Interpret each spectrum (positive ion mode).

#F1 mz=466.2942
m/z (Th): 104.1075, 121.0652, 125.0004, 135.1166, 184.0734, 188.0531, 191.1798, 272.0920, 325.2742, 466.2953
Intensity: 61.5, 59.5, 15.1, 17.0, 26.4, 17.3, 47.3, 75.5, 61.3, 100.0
annotation: C5H14NO+, C8H9O+, C2H6O4P+, C10H15+, C5H15NO4P+, -, -, -, C20H37O3+, C22H45NO7P+ precursor
ID: Composition C22H45NO7P+; not identified further. This scan alone may not settle the call. It comes off at 9.4 min.

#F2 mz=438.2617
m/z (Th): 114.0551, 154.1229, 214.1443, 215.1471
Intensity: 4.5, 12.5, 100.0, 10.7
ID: Tentative formulas, best first: C19H40N3O6S+ (score 0.12, explains 100%). It comes off at 10.0 min.

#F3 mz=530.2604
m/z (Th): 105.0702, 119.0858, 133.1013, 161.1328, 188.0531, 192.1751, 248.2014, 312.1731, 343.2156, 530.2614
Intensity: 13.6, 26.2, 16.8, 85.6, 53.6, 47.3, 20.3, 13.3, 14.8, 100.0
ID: Low-mass fragments fit 161.1328 C12H17+, 133.1013 C10H13+, 119.0858 C9H11+, 105.0702 C8H9+. It comes off at 9.9 min.

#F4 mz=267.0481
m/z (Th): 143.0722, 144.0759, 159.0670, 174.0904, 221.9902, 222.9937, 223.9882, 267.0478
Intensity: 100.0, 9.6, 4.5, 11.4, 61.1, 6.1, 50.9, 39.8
annotation: C10H9N+•, -, -, -, C10H9BrN+, -, -, C12H16BrN2+ precursor
ID: Tentatively 5-Bromo-DMT, CN(C)CCc1c[nH]c2ccc(Br)cc12 or a related isomer (C12H15BrN2, [M+H]+). Likely class: Indoles and derivatives. It comes off at 5.0 min.
Structure candidates for C12H15BrN2 [M+H]+, most likely first: 0.24 5-Bromo-DMT, CN(C)CCc1c[nH]c2ccc(Br)cc12 | 0.07 2-(6-bromo-1H-indol-3-yl)-N,N-dimethylethanamine, CN(C)CCc1c[nH]c2cc(Br)ccc12 | 0.03 2-(4-bromo-1H-indol-3-yl)-N,N-dimethylethanamine, CN(C)CCc1c[nH]c2cccc(Br)c12 | 0.66 not listed

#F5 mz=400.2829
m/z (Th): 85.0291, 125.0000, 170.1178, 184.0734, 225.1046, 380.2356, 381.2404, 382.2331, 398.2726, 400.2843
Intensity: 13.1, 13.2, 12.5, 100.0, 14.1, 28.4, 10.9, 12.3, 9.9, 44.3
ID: Low-mass fragments fit 85.0291 C4H5O2+. It comes off at 11.5 min.

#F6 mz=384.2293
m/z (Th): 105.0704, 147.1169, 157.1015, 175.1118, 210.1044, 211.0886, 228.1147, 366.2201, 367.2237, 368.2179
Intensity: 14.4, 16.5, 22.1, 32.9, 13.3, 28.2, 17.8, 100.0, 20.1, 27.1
annotation: C8H9+, C11H15+, C12H13+, C12H15O+, C12H17ClN+, C12H16ClO+, C12H19ClNO+, C21H33ClNO2+, -, -
ID: Best ion formula, uncertain: C21H35ClNO3+. It comes off at 11.6 min.
Structure candidates for C21H34ClNO3 [M+H]+, most likely first: 0.10 CC(C)(C)C=CCCC(=O)NCCC(=CCl)C1C(=O)C(C)(C)CCC1O (in silico) | 0.90 not listed

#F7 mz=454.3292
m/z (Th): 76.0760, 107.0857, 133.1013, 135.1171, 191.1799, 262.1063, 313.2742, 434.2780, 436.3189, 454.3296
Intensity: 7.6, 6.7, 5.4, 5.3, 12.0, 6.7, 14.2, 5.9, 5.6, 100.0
annotation: C3H10NO+, C8H11+, C10H13+, C10H15+, -, -, C19H37O3+, -, C29H42NO2+, C29H44NO3+ precursor
ID: Best ion formula, uncertain: C29H44NO3+. This scan alone may not settle the call. It comes off at 9.9 min.

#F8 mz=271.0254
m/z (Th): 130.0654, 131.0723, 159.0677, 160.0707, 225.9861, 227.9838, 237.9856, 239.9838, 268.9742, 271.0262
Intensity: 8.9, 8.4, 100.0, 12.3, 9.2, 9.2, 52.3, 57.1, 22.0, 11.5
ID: Mass differences fit CH5N to 239.9838. It comes off at 2.9 min.

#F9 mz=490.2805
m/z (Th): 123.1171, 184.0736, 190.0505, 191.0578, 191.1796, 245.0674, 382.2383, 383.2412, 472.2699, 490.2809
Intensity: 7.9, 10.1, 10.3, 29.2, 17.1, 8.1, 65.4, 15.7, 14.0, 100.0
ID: Mass differences fit H2O to 472.2699. Tentative formulas, best first: C27H40NO7+ (score 0.86, explains 92%); C24H44NO7S+ (score 0.10, explains 92%). If right, neutral C27H39NO7, [M+H]+. Assuming C27H40NO7+: fragment formulas: 472.2699 C27H38NO6+, 382.2383 C24H32NO3+, 190.0505 C10H8NO3+, 123.1171 C9H15+. It comes off at 8.8 min.

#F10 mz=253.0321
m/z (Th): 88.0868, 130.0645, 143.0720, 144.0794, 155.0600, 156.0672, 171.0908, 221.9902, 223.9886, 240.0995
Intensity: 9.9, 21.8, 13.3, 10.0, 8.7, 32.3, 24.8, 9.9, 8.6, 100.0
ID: Ion C11H14BrN2+, likely [M+H]+ of C11H13BrN2; structure open. Much of the strong signal is not assigned to this ion. It comes off at 5.7 min.

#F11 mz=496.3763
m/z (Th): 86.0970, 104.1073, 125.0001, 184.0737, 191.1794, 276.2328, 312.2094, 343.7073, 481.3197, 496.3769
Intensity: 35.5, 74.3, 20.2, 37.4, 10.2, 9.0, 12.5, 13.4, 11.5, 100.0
annotation: C5H12N+, C5H14NO+, C2H6O4P+, C5H15NO4P+, -, -, -, -, -, C25H55NO6P+ precursor
ID: A weak lead: LPC O-17:0, C25H54NO6P, [M+H]+. It comes off at 11.0 min.

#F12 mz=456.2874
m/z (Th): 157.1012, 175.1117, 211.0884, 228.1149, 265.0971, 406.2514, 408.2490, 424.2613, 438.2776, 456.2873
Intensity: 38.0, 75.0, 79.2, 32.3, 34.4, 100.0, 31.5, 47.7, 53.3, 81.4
annotation: C12H13+, C12H15O+, C12H16ClO+, C12H19ClNO+, -, C24H37ClNO2+, -, C24H39ClNO3+, C25H41ClNO3+, C25H43ClNO4+ precursor
ID: Best ion formula, uncertain: C25H43ClNO4+. It comes off at 12.3 min.

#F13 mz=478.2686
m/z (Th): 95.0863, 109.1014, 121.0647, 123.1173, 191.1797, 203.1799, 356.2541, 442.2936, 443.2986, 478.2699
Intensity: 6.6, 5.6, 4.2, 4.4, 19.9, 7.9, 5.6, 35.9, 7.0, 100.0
annotation: C7H11+, C8H13+, C8H9O+, C9H15+, -, C15H23+, C21H35NNaO2+, C25H41NNaO4+, -, C25H42ClNNaO4+ precursor
ID: Best ion formula, uncertain: C25H42ClNNaO4+. It comes off at 12.2 min.

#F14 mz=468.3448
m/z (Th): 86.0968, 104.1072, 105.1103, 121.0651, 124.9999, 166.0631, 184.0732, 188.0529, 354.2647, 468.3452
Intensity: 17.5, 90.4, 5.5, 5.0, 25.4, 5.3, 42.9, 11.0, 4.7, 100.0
annotation: C5H12N+, C5H14NO+, -, C8H9O+, C2H6O4P+, C5H13NO3P+, C5H15NO4P+, -, -, C23H51NO6P+ precursor
ID: Likely the lipid LPC O-15:0 (C23H50NO6P, [M+H]+). It comes off at 9.2 min.

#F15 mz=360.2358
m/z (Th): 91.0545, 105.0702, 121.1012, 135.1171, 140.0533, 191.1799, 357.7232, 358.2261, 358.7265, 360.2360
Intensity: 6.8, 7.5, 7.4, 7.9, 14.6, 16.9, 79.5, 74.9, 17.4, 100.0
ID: Best ion formula, uncertain: C22H34NOS+. This scan alone may not settle the call. Much of the strong signal is not assigned to this ion. It comes off at 9.7 min.

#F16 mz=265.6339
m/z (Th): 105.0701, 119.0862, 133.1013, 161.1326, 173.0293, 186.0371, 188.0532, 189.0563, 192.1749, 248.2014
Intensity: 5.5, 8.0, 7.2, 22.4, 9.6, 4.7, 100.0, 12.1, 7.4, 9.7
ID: Unassigned. It comes off at 9.9 min.

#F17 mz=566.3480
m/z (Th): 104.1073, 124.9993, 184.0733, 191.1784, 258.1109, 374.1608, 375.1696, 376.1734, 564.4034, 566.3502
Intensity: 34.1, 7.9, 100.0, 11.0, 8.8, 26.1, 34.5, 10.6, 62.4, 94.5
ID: Low-mass fragments fit 104.1073 C5H14NO+. Commonly read as 104.1073 (choline), though other structures fit. It comes off at 12.9 min.

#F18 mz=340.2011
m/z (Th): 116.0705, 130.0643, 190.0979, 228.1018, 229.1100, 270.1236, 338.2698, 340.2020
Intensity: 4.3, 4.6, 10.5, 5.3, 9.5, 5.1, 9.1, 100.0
annotation: C5H10NO2+, C9H8N+, C10H12N3O+, C14H14NO2+, C14H15NO2+•, C15H16N3O2+, -, C20H26N3O2+ precursor
ID: Ion C20H26N3O2+, likely [M+H]+ of C20H25N3O2; structure open. It comes off at 7.0 min.

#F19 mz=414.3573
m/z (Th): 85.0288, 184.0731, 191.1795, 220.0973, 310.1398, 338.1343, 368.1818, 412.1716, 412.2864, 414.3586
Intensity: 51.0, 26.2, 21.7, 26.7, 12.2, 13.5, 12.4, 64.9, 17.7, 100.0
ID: Low-mass fragments fit 85.0288 C4H5O2+. It comes off at 12.3 min.

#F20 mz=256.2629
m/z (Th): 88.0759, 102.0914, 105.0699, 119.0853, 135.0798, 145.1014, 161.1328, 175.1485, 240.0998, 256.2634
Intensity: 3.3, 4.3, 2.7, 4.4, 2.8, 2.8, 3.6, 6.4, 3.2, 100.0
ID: Best ion formula, uncertain: C16H34NO+. It comes off at 13.6 min.

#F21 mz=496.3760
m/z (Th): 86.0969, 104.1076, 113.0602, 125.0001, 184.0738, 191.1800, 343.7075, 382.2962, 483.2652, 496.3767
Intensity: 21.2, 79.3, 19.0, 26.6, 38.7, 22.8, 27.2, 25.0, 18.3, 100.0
annotation: C5H12N+, C5H14NO+, C6H9O2+, C2H6O4P+, C5H15NO4P+, -, -, -, -, C25H55NO6P+ precursor
ID: A weak lead: LPC O-17:0, C25H54NO6P, [M+H]+. It comes off at 11.5 min.

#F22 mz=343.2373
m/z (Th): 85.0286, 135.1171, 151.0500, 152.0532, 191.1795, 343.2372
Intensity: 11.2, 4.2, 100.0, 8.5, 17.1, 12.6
annotation: C4H5O2+, C10H15+, C7H7N2O2+, -, -, C21H31N2O2+ precursor
ID: Ion C21H31N2O2+, likely [M+H]+ of C21H30N2O2; structure open. It comes off at 7.9 min.
Structure candidates for C21H30N2O2 [M+H]+, most likely first: 0.29 C=C1CCCC2C1(C)CCC(C)C2(C)CC1=C(N)C(=O)C=C(N)C1=O | 0.71 not listed

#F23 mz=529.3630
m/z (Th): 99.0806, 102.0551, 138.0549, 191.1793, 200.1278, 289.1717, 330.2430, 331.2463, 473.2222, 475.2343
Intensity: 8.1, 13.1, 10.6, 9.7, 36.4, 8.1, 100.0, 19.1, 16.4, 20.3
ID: Composition C27H55NaO6P+; not identified further. Another ion of the same compound would help confirm this. It comes off at 12.6 min.

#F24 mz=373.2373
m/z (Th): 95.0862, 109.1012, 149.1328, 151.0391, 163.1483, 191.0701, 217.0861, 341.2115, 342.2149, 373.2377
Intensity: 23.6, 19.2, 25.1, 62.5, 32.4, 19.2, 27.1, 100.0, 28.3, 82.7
annotation: C7H11+, C8H13+, C11H17+, C8H7O3+, C12H19+, C11H11O3+, C13H13O3+, C22H29O3+, -, C23H33O4+ precursor
ID: Ion C23H33O4+, likely [M+H]+ of C23H32O4; structure open. It comes off at 12.4 min.

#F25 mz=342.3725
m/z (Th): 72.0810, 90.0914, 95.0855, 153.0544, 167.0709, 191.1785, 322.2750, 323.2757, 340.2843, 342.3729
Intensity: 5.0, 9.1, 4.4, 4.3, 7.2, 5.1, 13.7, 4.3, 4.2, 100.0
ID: Composition C22H48NO+; not identified further. This scan alone may not settle the call. It comes off at 13.2 min.

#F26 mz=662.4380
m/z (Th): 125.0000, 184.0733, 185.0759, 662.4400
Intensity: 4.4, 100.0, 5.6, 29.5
annotation: C2H6O4P+, C5H15NO4P+, -, C34H65NO9P+ precursor
ID: Likely the lipid PS O-28:2 (C34H64NO9P, [M+H]+). It comes off at 12.8 min.

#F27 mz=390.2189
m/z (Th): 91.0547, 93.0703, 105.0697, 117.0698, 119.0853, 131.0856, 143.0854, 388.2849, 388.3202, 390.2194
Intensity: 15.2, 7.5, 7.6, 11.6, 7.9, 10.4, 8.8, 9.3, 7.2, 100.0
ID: Low-mass fragments fit 143.0854 C11H11+, 131.0856 C10H11+, 119.0853 C9H11+, 117.0698 C9H9+, 105.0697 C8H9+, 93.0703 C7H9+, 91.0547 C7H7+. Commonly read as 91.0547 (benzyl or tropylium), though other structures fit. It comes off at 7.3 min.

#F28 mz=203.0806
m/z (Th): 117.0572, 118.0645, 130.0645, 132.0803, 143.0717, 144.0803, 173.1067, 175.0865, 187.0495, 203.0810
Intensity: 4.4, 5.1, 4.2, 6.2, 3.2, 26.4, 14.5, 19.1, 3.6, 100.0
annotation: C8H7N+•, C8H8N+, C9H8N+, C9H10N+, C10H9N+•, C10H10N+, -, C10H11N2O+, C10H7N2O2+, C11H11N2O2+ precursor
ID: Ion C11H11N2O2+, likely [M+H]+ of C11H10N2O2; structure open. It comes off at 2.9 min.

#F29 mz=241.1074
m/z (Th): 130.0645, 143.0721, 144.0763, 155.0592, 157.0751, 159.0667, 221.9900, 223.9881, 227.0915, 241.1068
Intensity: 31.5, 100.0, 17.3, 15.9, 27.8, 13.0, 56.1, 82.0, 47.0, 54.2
annotation: C9H8N+, C10H9N+•, -, C10H7N2+, C10H9N2+, C8H7N4+, -, -, C12H11N4O+, C13H13N4O+ precursor
ID: Ion C13H13N4O+, likely [M+H]+ of C13H12N4O; structure open. This scan alone may not settle the call. It comes off at 4.8 min.
Structure candidates for C13H12N4O [M+H]+, most likely first: 0.18 CN1C(=N)NC(=Cc2c[nH]c3ccccc23)C1=O | 0.14 CNc1nc(O)c(C=C2C=Nc3ccccc32)[nH]1 | 0.05 5-isoquinolin-4-yl-2-methyliminoimidazolidin-4-one, CN=C1NC(=O)C(c2cncc3ccccc23)N1 | 0.04 CN1C(=N)NC(=O)C1=Cc1c[nH]c2ccccc12 | 0.59 not listed

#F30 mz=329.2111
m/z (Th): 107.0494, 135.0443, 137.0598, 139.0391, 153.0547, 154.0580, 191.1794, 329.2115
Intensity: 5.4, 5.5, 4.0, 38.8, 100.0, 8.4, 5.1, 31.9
annotation: C7H7O+, C8H7O2+, C8H9O2+, C7H7O3+, C8H9O3+, -, -, C21H29O3+ precursor
ID: Ion C21H29O3+, likely [M+H]+ of C21H28O3; structure open. It comes off at 11.7 min.

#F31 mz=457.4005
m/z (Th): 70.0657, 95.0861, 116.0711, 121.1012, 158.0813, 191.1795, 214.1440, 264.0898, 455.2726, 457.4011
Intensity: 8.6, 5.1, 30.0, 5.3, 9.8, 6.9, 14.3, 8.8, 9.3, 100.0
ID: Low-mass fragments fit 121.1012 C9H13+, 116.0711 C5H10NO2+, 95.0861 C7H11+, 70.0657 C4H8N+. Commonly read as 70.0657 (proline immonium), though other structures fit. Tentative formulas, best first: C26H53N2O4+ (score 0.42, explains 83%). It comes off at 10.0 min.

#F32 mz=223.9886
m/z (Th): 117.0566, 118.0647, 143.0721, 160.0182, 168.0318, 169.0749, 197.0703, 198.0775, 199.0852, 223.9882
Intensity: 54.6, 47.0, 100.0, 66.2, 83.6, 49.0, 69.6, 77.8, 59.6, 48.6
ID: Unassigned. It comes off at 5.9 min.

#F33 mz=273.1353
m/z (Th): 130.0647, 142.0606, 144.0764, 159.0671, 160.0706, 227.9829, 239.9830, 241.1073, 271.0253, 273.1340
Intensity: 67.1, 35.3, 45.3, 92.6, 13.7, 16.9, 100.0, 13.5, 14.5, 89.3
annotation: C9H8N+, C5H8N3O2+, C5H10N3O2+, C8H7N4+, -, -, -, C13H13N4O+, -, C14H17N4O2+ precursor
ID: Best ion formula, uncertain: C14H17N4O2+. Another ion of the same compound would help confirm this. It comes off at 4.7 min.

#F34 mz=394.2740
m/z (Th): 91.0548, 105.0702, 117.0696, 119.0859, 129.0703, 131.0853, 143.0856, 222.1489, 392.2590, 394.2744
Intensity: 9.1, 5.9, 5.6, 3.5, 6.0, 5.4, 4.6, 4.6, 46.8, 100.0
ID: Composition C26H36NO2+; not identified further. It comes off at 7.4 min.

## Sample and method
Organism: Smenospongia (sponge)
Preparation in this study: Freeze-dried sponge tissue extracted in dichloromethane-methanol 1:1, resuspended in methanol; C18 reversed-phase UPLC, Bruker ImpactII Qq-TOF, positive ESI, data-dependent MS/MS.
Study design: Marine sponges of many genera from several tropical locations were profiled by LC-MS/MS to study bromotyrosine alkaloids and their link to the microbiome. The design is observational, comparing sponge genera, with technical replicate injections per specimen.
Run details: setting: Florida Keys; method: C18 reversed phase, positive ESI, Bruker ImpactII Qq-TOF; material: frozen sponge tissue; extract: dichloromethane-methanol (1:1)
Data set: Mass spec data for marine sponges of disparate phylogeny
